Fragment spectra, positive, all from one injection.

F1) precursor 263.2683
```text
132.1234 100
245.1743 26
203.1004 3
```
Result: Ion formula probably C14H35N2O2+. This scan alone may not settle the call. Much of the strong signal is not assigned to this ion. Retention 796 s.

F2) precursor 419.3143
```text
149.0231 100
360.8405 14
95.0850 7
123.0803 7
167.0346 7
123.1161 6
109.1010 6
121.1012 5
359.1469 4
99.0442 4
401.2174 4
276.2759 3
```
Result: Main product ions: 149.0231 C8H5O3+, 95.0850 C7H11+. Likely formula C26H42O4 ([M+H]+, ion C26H43O4+). Retention 797 s.
Structure candidates for C26H42O4 [M+H]+, most likely first: Diisononyl phthalate, CC(C)CCCCCCOC(=O)c1ccccc1C(=O)OCCCCCCC(C)C 0.30; 2-(16-methylheptadecoxycarbonyl)benzoic acid, CC(C)CCCCCCCCCCCCCCCOC(=O)c1ccccc1C(=O)O 0.05; Octyl decyl phthalate, CCCCCCCCCCOC(=O)c1ccccc1C(=O)OCCCCCCCC 0.03; none of these 0.62

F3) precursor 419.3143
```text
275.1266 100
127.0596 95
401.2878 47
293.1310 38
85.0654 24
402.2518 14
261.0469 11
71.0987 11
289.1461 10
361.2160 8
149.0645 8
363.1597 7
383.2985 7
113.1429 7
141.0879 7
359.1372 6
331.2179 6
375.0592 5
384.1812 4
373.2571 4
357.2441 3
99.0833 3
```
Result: Ion formula probably C26H43O4+. Much of the strong signal is not assigned to this ion. Retention 797 s.

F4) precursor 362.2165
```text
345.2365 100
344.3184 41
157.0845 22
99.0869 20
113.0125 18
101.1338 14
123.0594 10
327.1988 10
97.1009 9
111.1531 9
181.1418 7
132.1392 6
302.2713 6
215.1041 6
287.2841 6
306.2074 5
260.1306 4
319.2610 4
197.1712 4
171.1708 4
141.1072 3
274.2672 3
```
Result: The ion is C17H32NO7+. This scan alone may not settle the call. Retention 799 s.

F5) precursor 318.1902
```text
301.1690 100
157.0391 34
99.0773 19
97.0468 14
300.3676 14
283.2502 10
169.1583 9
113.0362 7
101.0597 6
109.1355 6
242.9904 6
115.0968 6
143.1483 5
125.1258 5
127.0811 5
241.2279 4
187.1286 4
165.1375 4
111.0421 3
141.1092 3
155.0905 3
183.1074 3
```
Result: Ion formula probably C15H28NO6+. This scan alone may not settle the call. Much of the strong signal is not assigned to this ion. Retention 800 s.

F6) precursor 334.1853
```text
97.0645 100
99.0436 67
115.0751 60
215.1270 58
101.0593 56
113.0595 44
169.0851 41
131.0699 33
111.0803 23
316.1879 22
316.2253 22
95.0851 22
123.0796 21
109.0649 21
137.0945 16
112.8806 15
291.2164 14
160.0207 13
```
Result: Ion formula probably C15H28NO7+. The call may need more than this one scan. Retention 800 s.

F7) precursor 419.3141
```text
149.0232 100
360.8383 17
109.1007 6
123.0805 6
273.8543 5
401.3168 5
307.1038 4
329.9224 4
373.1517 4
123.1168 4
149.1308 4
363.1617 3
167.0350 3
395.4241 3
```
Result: The ion is C26H43O4+. Class: Benzene and substituted derivatives. This scan alone may not settle the call. Retention 804 s.
Structure candidates for C26H42O4 [M+H]+, most likely first: Diisononyl phthalate, CC(C)CCCCCCOC(=O)c1ccccc1C(=O)OCCCCCCC(C)C 0.09; Dinonyl phthalate, CCCCCCCCCOC(=O)c1ccccc1C(=O)OCCCCCCCCC 0.06; Octyl decyl phthalate, CCCCCCCCCCOC(=O)c1ccccc1C(=O)OCCCCCCCC 0.05; bis(2-ethylheptyl) benzene-1,2-dicarboxylate, CCCCCC(CC)COC(=O)c1ccccc1C(=O)OCC(CC)CCCCC 0.04; 1-O-heptyl 2-O-(9-methyldecyl) benzene-1,2-dicarboxylate, CCCCCCCOC(=O)c1ccccc1C(=O)OCCCCCCCCC(C)C 0.03; none of these 0.73

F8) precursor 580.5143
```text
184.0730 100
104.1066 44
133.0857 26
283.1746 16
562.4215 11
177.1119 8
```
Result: By mass alone: 133.0857 C6H13O3+, 104.1066 C5H14NO+. No formula scored well. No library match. Retention 806 s.

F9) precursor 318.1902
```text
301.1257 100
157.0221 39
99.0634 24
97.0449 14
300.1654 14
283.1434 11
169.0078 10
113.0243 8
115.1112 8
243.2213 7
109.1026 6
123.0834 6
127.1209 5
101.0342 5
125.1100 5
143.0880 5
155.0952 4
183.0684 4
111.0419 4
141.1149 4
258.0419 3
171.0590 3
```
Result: The ion is C15H28NO6+. This scan alone may not settle the call. Much of the strong signal is not assigned to this ion. Retention 810 s.

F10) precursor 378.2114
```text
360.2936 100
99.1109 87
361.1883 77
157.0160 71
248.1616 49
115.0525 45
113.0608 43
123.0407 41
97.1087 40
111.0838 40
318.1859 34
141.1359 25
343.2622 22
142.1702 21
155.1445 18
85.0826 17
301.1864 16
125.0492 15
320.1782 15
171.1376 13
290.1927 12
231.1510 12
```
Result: Ion formula probably C17H32NO8+. This scan alone may not settle the call. Retention 813 s.

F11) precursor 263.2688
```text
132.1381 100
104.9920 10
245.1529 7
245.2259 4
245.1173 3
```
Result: Ion formula probably C14H35N2O2+. Retention 814 s.

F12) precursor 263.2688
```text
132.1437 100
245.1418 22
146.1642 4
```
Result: Ion formula probably C14H35N2O2+. This scan alone may not settle the call. Much of the strong signal is not assigned to this ion. Retention 815 s.

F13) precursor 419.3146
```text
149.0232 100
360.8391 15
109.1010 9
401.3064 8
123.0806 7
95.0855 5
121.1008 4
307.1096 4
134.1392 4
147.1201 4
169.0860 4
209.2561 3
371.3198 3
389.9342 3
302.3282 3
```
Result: Likely formula C26H42O4 ([M+H]+, ion C26H43O4+). Class: Benzene and substituted derivatives. This scan alone may not settle the call. Retention 815 s.
Structure candidates for C26H42O4 [M+H]+, most likely first: Diisononyl phthalate, CC(C)CCCCCCOC(=O)c1ccccc1C(=O)OCCCCCCC(C)C 0.09; Octyl decyl phthalate, CCCCCCCCCCOC(=O)c1ccccc1C(=O)OCCCCCCCC 0.06; Dinonyl phthalate, CCCCCCCCCOC(=O)c1ccccc1C(=O)OCCCCCCCCC 0.05; 1-O-heptyl 2-O-(9-methyldecyl) benzene-1,2-dicarboxylate, CCCCCCCOC(=O)c1ccccc1C(=O)OCCCCCCCCC(C)C 0.03; 2-O-dodecyl 1-O-hexyl benzene-1,2-dicarboxylate, CCCCCCCCCCCCOC(=O)c1ccccc1C(=O)OCCCCCC 0.03; none of these 0.74

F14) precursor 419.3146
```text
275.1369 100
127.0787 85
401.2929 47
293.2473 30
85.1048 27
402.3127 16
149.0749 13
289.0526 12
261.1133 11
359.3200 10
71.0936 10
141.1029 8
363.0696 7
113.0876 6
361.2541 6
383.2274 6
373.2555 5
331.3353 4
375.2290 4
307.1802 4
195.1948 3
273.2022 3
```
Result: Ion formula probably C26H43O4+. This scan alone may not settle the call. Much of the strong signal is not assigned to this ion. Retention 816 s.

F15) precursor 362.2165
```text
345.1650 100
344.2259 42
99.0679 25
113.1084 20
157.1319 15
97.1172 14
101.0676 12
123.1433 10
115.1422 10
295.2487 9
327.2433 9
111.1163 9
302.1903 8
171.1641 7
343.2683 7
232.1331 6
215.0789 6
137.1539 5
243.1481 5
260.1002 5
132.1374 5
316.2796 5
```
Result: The ion is C17H32NO7+. This scan alone may not settle the call. Retention 819 s.

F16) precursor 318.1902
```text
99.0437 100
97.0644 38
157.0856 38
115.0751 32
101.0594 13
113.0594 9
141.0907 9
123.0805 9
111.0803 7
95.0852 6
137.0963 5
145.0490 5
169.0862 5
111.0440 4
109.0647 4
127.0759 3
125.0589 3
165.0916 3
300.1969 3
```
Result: Main product ions: 157.0856 C8H13O3+, 115.0751 C6H11O2+, 99.0437 C5H7O2+, 97.0644 C6H9O+. Likely formula C15H24O6 ([M+NH4]+, ion C15H28NO6+). Retention 819 s.
Structure candidates for C15H24O6 [M+NH4]+, most likely first: CC=COC1C(C2COC(C)(C)O2)OC2OC(C)(C)OC21 0.11; none of these 0.89

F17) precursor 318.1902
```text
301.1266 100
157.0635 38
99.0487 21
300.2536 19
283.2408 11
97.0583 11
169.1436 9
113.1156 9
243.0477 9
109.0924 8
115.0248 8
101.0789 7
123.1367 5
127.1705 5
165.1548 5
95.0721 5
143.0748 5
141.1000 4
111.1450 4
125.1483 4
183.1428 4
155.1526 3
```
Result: The ion is C15H28NO6+. This scan alone may not settle the call. Much of the strong signal is not assigned to this ion. Retention 820 s.

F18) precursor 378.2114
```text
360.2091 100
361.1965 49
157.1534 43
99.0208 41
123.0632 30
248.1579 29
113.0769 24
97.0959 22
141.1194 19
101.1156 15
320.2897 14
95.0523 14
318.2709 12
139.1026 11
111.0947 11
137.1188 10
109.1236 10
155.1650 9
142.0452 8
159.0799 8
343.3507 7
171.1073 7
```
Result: Ion formula probably C17H32NO8+. This scan alone may not settle the call. Retention 823 s.

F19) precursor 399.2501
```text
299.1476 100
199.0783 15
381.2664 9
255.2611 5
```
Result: The ion is C18H40O7P+. This scan alone may not settle the call. Much of the strong signal is not assigned to this ion. Retention 825 s.

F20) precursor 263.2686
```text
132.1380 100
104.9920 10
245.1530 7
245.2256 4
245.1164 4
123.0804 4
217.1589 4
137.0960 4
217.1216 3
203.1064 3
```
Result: Ion formula probably C14H35N2O2+. Retention 825 s.

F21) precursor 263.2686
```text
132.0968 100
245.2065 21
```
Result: Ion formula probably C14H35N2O2+. This scan alone may not settle the call. Much of the strong signal is not assigned to this ion. Retention 826 s.

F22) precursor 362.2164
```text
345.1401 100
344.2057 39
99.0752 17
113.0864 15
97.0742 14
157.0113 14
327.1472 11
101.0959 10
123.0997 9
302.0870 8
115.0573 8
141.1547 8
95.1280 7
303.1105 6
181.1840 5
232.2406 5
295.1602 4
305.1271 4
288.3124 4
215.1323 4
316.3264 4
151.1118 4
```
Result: Mass differences fit H2O to 344.2057. The ion is C17H32NO7+. This scan alone may not settle the call. Retention 828 s.

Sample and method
Instrument: LTQ Velos ETD
Study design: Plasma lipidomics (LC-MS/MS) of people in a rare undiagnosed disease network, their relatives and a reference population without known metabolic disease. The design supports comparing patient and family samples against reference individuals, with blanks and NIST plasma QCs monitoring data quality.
Run type: pooled QC
Method: LC-MS/MS lipidomics positive mode
Title: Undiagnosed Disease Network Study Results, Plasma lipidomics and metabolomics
